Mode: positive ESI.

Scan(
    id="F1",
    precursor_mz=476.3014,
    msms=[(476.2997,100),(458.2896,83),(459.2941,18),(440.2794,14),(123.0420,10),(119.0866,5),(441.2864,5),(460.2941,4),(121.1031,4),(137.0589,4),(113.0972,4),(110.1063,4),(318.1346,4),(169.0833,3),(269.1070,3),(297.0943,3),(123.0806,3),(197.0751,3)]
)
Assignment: The ion is C27H42NO6+. A better scan would help confirm this. Confidence 0.95. RT = 284 s.
Peak assignments: 113.0972: C7H13O+; 119.0866: C9H11+; 318.1346: C17H20NO5+; 440.2794: C27H38NO4+ loss of 2 H2O; 458.2896: C27H40NO5+ loss of H2O; 476.2997: C27H42NO6+ (precursor)

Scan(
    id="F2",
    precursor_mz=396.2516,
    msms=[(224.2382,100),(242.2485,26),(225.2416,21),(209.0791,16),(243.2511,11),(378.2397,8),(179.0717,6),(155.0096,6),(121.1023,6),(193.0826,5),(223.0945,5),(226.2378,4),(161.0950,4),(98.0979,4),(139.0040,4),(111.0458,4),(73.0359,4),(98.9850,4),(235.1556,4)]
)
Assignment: Likely formula C18H38NO6P ([M+H]+, ion C18H39NO6P+). Confidence 0.77. RT = 340 s.
Peak assignments: 98.0979: C6H12N+; 121.1023: C9H13+; 224.2382: C15H30N+; 242.2485: C15H32NO+; 378.2397: C18H37NO5P+ loss of H2O

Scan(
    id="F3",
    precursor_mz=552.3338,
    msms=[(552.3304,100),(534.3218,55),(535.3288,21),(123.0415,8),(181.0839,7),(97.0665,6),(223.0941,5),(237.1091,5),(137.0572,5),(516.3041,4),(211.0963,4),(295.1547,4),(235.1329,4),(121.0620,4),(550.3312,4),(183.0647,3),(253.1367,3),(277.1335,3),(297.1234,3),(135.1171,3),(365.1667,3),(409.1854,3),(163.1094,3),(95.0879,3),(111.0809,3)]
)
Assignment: Best ion formula, uncertain: C31H47NNaO6+. A better scan would help confirm this. Confidence 0.71. RT = 309 s.
Peak assignments: 111.0809: C7H11O+; 135.1171: C10H15+; 163.1094: C9H16NaO+; 223.0941: C10H16NaO4+; 534.3218: C31H45NNaO5+ loss of H2O; 535.3288: C31H46NNaO5+•; 552.3304: C31H47NNaO6+ (precursor)

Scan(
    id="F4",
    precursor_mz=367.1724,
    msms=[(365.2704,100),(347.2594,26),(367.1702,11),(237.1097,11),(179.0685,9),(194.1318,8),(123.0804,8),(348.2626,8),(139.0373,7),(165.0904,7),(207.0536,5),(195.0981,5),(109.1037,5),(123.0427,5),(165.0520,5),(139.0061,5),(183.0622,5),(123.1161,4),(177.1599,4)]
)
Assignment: Best ion formula, uncertain: C17H28NaO7+. This spectrum alone may not be enough to confirm it. Much of the strong signal is not assigned to this ion. RT = 395 s

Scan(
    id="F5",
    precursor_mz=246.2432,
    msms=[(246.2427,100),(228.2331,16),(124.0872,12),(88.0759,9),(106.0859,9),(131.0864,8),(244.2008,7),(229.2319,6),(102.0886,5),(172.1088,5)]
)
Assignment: The ion is C14H32NO2+. A better scan would help confirm this. RT = 274 s

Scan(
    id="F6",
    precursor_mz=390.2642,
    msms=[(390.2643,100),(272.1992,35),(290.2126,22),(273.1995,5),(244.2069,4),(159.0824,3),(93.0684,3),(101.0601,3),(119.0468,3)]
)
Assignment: Likely formula C23H35NO4 ([M+H]+, ion C23H36NO4+). Confidence 0.79. RT = 270 s.
Peak assignments: 101.0601: C5H9O2+; 244.2069: C17H26N+; 290.2126: C18H28NO2+; 390.2643: C23H36NO4+ (precursor)

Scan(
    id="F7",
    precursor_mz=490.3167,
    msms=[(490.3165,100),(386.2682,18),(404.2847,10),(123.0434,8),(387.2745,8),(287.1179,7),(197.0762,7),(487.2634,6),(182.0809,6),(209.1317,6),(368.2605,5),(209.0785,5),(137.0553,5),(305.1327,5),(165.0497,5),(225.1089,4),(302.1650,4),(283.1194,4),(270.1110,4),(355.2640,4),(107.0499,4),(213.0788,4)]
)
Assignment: Best ion formula, uncertain: C28H44NO6+. A better scan would help confirm this. Confidence 0.71. RT = 284 s.
Peak assignments: 107.0499: C7H7O+; 182.0809: C9H12NO3+; 209.1317: C16H17+; 213.0788: C13H11NO2+•; 270.1110: C13H18O6+•; 283.1194: C14H19O6+; 287.1179: C16H17NO4+•; 355.2640: C24H35O2+; 368.2605: C24H34NO2+; 386.2682: C24H36NO3+; 490.3165: C28H44NO6+ (precursor)

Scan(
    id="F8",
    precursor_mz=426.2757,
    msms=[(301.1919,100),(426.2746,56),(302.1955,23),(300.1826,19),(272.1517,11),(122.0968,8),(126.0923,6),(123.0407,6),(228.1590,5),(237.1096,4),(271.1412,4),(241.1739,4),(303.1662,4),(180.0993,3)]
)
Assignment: Best ion formula, uncertain: C25H36N3O3+. Confidence 0.69. RT = 266 s.
Peak assignments: 122.0968: C8H12N+; 126.0923: C7H12NO+; 228.1590: C12H22NO3+; 272.1517: C16H20N2O2+•; 300.1826: C18H24N2O2+•; 301.1919: C18H25N2O2+; 426.2746: C25H36N3O3+ (precursor)

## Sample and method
Organism: Ceratotherium simum simum
MS platform: maXis
Study design: Untargeted LC-MS/MS metabolomics of rhinoceros fecal extracts from a zoo, collected across many animals and time points. The design includes blanks, pooled QC, spiked QC and standard mixes.
Preparation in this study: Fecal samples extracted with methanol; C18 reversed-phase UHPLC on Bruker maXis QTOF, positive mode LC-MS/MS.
Extract: methanol
Method: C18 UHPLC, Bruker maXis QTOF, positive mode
Material: feces
Data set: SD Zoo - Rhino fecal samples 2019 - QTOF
